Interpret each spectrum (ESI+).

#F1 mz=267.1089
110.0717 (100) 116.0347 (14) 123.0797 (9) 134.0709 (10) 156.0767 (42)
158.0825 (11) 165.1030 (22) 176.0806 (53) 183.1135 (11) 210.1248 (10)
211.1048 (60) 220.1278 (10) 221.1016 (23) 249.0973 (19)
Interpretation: C11H15N4O4+; most likely C11H14N4O4 as [M+H]+. No structure assigned. Class: Carboxylic acids and derivatives. RT 111 s.
Annotated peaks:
  110.0717 C5H8N3+
  116.0347 C4H6NO3+
  123.0797 C8H11O+
  134.0709 C7H8N3+
  156.0767 C6H10N3O2+
  165.1030 C9H13N2O+
  176.0806 C9H10N3O+
  183.1135 C9H15N2O2+
  221.1016 C10H13N4O2+
  249.0973 C11H13N4O3+

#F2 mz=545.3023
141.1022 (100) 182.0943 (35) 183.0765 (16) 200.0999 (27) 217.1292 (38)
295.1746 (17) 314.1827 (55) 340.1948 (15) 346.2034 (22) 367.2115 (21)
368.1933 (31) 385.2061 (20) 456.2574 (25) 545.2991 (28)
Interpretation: [M+H]+ of C22H40N8O8; a weak lead is None-AqKAA[3-NH2-G], CC(N)C(=O)NC(CCC(=O)NC(CCCCNC(=O)CN)C(=O)NC(C)C(=O)NC(C)C(=O)O)C(N)=O or something close to it. RT 138 s.
Annotated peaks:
  141.1022 C7H13N2O+
  183.0765 C8H11N2O3+
  217.1292 C8H17N4O3+
  456.2574 C19H34N7O6+
  545.2991 C22H41N8O8+ precursor
Structure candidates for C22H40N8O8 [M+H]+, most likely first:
  0.52 None-AqKAA[3-NH2-G], CC(N)C(=O)NC(CCC(=O)NC(CCCCNC(=O)CN)C(=O)NC(C)C(=O)NC(C)C(=O)O)C(N)=O
  0.48 not listed

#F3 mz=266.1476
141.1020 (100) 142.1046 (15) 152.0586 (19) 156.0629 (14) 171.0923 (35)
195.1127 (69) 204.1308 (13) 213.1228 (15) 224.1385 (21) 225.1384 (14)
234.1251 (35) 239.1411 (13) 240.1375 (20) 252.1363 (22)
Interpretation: Mass differences fit C2H2O to 224.1385. RT 142 s.

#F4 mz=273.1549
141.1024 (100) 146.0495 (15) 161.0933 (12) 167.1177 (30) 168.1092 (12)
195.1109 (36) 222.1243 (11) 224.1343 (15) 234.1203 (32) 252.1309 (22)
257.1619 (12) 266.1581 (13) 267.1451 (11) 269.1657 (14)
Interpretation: Unknown. RT 136 s.

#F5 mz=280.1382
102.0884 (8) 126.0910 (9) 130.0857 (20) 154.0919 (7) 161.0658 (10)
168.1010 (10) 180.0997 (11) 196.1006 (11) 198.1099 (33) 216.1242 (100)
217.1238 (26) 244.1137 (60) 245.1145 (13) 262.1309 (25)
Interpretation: Mass differences fit CH2O2 + H2O to 216.1242. RT 141 s.

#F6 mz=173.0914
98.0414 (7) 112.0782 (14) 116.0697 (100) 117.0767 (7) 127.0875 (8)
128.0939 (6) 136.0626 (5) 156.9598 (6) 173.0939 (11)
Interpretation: Ranked ion formulas (unconfirmed): C7H13N2O3+, score 0.82. Top candidate: [M+H]+ of C7H12N2O3. Assuming C7H13N2O3+: peaks explained: 127.0875 C6H11N2O+, 116.0697 C5H10NO2+. RT 103 s.

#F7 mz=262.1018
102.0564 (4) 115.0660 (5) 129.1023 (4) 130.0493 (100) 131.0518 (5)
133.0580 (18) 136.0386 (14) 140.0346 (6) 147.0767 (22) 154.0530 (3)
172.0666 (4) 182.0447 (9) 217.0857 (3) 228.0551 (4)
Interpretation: C9H16N3O6+; most likely C9H15N3O6 as [M+H]+. No structure assigned. Class: Carboxylic acids and derivatives. RT 127 s.
Annotated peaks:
  129.1023 C6H13N2O+
  130.0493 C5H8NO3+
  136.0386 C7H6NO2+
  140.0346 C6H6NO3+
  147.0767 C5H11N2O3+
  182.0447 C8H8NO4+
Structure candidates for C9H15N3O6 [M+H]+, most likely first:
  0.30 gamma-Glutamylasparagine, NC(=O)CC(NC(=O)CCC(N)C(=O)O)C(=O)O
  0.13 aspartylglutamine, NC(=O)CCC(NC(=O)C(N)CC(=O)O)C(=O)O
  0.09 NC(=O)CCC(NC(=O)CC(N)C(=O)O)C(=O)O
  0.48 not listed

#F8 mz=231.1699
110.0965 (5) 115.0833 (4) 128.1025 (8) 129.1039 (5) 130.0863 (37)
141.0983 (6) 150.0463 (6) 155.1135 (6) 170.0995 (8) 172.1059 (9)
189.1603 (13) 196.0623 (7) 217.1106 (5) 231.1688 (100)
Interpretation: Mass differences fit C2H2O to 189.1603. By mass alone: 129.1039 C6H13N2O+. Ranked ion formulas (unconfirmed): C11H23N2O3+, score 0.11. RT 106 s.

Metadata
Organism listed for the study: Colostethus panamansis
Instrument: maXis
Sample: setting: dorsal skin; medium: R2A broth; extract: ethyl acetate
Dataset: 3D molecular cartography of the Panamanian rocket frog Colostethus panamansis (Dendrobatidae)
